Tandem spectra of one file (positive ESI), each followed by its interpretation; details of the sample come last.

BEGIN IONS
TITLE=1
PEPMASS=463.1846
145.0288 10 C9H5O2+
149.0593 2 C9H9O2+
177.0543 29 C10H9O3+
178.0594 3
240.0785 2 C16H11NNa+
248.1275 8 C14H18NO3+
249.0827 2 C10H14N2NaO4+
287.1366 3
337.1083 3 C20H17O5+
448.1613 4 C23H25N2NaO6+•
460.1735 9
460.6762 10
461.1800 3
463.1839 100
END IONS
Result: [M+Na]+ of C24H28N2O6; best candidate, uncertain: Diferuloyl putrescine, COc1cc(C=CC(=O)NCCCCNC(=O)C=Cc2ccc(O)c(OC)c2)ccc1O. Class: Cinnamic acids and derivatives. Confidence 0.70. Observed at 4.5 min.
Possible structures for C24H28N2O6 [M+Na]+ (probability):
  Diferuloyl putrescine, COc1cc(C=CC(=O)NCCCCNC(=O)C=Cc2ccc(O)c(OC)c2)ccc1O, p=0.70
  COc1ccc(C=CC(=O)NCCCCNC(=O)C=Cc2ccc(OC)c(O)c2)cc1O, p=0.07
  none of these, p=0.23

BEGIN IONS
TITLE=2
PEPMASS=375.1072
137.0609 8
151.0395 100 C8H7O3+
152.0483 4
160.0571 4
175.0745 4
177.0558 4
205.0485 12 C11H9O4+
223.0591 20 C11H11O5+
308.0622 3
357.0947 4 C19H17O7+ (H2O lost)
END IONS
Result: Ion C19H19O8+, likely [M+H]+ of C19H18O8; structure open. Confidence 0.85. Observed at 4.7 min.

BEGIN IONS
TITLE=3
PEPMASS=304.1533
105.0329 6 C7H5O+
196.0900 4
200.0808 3
211.1117 48 C15H15O+ (C2H7NO3 lost)
212.1158 9
213.1258 8 C15H17O+ (C2H5NO3 lost)
229.1217 100 C15H17O2+ (C2H5NO2 lost)
230.1264 17
END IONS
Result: Ion formula probably C17H22NO4+. A better scan would help confirm this. Confidence 0.56. Observed at 4.8 min.

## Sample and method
Source given for the study: food metagenome
Instrument: maXis
Study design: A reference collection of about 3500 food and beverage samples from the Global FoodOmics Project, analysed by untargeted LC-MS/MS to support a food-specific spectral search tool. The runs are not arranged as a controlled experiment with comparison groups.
Extract: ethanol
Material: food and beverage
Method: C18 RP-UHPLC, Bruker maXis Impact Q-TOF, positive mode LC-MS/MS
Data set: Global Foodomics dataset 3500
MassIVE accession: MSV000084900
